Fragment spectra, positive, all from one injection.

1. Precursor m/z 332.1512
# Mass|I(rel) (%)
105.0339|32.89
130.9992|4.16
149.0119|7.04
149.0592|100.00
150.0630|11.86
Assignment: [M+NH4]+ of C18H18O5; probably Diethylene glycol dibenzoate, O=C(OCCOCCOC(=O)c1ccccc1)c1ccccc1 or a near isomer. Class: Benzene and substituted derivatives. (p = 0.89). tR 1.3 min.
Peaks:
- 149.0592: C9H9O2+ (C9H13NO3 lost)
- 105.0339: C7H5O+
Possible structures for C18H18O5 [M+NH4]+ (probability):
- Diethylene glycol dibenzoate, O=C(OCCOCCOC(=O)c1ccccc1)c1ccccc1 49%
- other 51%

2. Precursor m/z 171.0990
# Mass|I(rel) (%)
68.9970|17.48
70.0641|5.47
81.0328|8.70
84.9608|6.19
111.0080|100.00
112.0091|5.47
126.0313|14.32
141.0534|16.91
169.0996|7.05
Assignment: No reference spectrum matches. No formula scored well. tR 1.9 min.

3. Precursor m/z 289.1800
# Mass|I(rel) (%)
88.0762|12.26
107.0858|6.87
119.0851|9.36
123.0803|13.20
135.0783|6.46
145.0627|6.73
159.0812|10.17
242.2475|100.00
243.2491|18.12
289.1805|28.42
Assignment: Ion C18H25O3+, likely [M+H]+ of C18H24O3; structure open. Much of the strong signal is not assigned to this ion. tR 5.2 min.

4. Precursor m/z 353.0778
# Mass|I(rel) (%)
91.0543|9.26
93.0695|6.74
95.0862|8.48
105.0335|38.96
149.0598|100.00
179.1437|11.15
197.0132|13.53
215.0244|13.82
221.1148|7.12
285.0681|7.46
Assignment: [M+K]+ of C18H18O5, probably Diethylene glycol dibenzoate, O=C(OCCOCCOC(=O)c1ccccc1)c1ccccc1. Class: Benzene and substituted derivatives. (p = 0.83). tR 6.0 min.
Peaks:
- 215.0244: C14H8K+ (C4H10O5 lost)
- 149.0598: C9H9O2+ (*CCOC(=O)c1ccccc1)
- 105.0335: C7H5O+ benzoyl
- 95.0862: C7H11+
- 93.0695: C7H9+
- 91.0543: C7H7+
Possible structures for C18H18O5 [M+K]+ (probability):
- Diethylene glycol dibenzoate, O=C(OCCOCCOC(=O)c1ccccc1)c1ccccc1 83%
- other 17%

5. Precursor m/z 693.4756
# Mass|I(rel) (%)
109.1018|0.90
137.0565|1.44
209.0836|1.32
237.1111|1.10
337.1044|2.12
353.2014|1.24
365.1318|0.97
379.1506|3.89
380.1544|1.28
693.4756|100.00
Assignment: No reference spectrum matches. No formula scored well. Small ions: 109.1018 C8H13+. tR 7.0 min.

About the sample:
Organism: Homo sapiens
MS platform: maXis
Material: milk feed
Method: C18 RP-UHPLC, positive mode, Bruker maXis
Clinical group: preterm infant
Project: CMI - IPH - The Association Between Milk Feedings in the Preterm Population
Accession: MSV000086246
